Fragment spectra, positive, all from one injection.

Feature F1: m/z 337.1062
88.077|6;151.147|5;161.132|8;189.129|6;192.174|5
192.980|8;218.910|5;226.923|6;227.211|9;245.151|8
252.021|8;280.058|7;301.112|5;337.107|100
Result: Ion formula C18H18NaO5+; adduct and structure open. This ion alone may not settle the call. Observed at 211 s.

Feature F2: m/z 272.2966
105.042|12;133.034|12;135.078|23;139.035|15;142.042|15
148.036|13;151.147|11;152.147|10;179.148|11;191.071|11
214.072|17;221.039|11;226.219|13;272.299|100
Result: Ion formula probably C17H38NO+. This scan alone may not settle the call. Some main peaks are unassigned, so the spectrum may be mixed. Observed at 215 s.

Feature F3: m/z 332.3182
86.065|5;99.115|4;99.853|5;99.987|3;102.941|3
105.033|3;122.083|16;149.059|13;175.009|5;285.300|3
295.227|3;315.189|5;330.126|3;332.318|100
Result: Ion formula probably C19H42NO3+. This scan alone may not settle the call. Observed at 218 s.

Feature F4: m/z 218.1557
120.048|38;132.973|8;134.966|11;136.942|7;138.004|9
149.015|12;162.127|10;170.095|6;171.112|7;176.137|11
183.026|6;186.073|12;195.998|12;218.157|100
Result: Ion formula C14H20NO+; adduct and structure open. This scan alone may not settle the call. Observed at 209 s.

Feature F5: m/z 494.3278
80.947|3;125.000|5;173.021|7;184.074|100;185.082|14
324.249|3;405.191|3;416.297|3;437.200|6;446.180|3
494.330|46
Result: Assigned ions: 185.082 C9H13O4+, 184.074 C5H15NO4P+, 173.021 C3H10O6P+, 125.000 C2H6O4P+. Tentatively the lipid LPC 16:1 (C24H48NO7P, [M+H]+). Confidence 0.56. Observed at 212 s.

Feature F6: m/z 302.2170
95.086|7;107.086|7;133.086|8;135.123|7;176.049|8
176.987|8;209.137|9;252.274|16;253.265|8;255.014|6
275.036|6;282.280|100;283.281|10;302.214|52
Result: Ion formula probably C16H32NO2S+. This scan alone may not settle the call. Some main peaks are unassigned, so the spectrum may be mixed. Observed at 213 s.

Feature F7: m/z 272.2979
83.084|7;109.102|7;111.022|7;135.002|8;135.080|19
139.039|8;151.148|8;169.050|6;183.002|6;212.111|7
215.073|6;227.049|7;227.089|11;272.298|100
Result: Ion formula probably C17H38NO+. This scan alone may not settle the call. Observed at 216 s.

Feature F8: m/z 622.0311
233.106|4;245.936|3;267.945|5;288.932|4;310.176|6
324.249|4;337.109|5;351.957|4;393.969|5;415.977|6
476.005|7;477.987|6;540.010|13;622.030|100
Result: Not annotated. Observed at 216 s.

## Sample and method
Species: Mus musculus
MS platform: maXis
Run details: material: brain; treatment: saline, Streptococcus
Title: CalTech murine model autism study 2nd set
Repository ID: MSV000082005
